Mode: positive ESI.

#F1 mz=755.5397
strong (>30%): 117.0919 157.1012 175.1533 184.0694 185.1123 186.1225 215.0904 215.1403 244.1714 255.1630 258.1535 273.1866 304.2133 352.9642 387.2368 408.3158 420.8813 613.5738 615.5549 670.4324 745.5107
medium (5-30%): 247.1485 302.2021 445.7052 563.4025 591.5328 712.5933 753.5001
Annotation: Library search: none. Formula: undetermined. tR 584 s.

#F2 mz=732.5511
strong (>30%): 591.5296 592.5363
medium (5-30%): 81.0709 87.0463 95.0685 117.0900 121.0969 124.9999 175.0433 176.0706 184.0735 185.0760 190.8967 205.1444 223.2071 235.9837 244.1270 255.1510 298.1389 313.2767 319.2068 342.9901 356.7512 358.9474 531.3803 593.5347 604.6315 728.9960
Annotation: Tentative composition C40H79NO8P+. Estimated probability 0.82. tR 598 s.
Assigned peaks: 592.5363 = C34H75NO4P+ (loss of C6H4O4) | 591.5296 = C38H71O4+ (loss of C2H8NO4P) | 531.3803 = C29H56O6P+ | 319.2068 = C23H27O+ | 298.1389 = C11H25NO6P+ | 205.1444 = C10H21O4+ | 184.0735 = C5H15NO4P+ | 176.0706 = C10H10NO2+ | 124.9999 = C2H6O4P+ | 117.0900 = C6H13O2+ | 81.0709 = C6H9+

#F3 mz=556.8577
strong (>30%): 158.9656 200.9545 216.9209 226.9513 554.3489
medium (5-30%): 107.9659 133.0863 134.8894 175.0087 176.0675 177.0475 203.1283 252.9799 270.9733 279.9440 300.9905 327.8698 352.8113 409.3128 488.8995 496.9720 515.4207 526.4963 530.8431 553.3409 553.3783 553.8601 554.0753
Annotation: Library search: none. Formula candidates: C10H13BrCl2KN2O13+ (58% of fragment height). If right, neutral C10H13BrCl2N2O13, [M+K]+. Under C10H13BrCl2KN2O13+: fragment formulas: 530.8431 C8H11BrCl2KN2O13+, 352.8113 C5BrCl2O9+, 279.9440 C7H7BrNO6+, 216.9209 C6H4Cl2KO2+, 175.0087 C2H7O9+, 133.0863 C6H13O3+. tR 697 s.

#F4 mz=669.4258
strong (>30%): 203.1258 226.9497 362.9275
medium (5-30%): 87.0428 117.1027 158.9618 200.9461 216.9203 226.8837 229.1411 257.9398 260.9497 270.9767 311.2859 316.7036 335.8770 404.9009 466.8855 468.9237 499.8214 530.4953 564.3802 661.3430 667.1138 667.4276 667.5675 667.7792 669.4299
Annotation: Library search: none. Formula: undetermined. tR 786 s.

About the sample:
Instrument: maXis
Study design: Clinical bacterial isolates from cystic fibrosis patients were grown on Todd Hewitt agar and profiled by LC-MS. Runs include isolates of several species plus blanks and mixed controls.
Run details: run type: blank
Project: CF Strains Todd Hewitt Agar
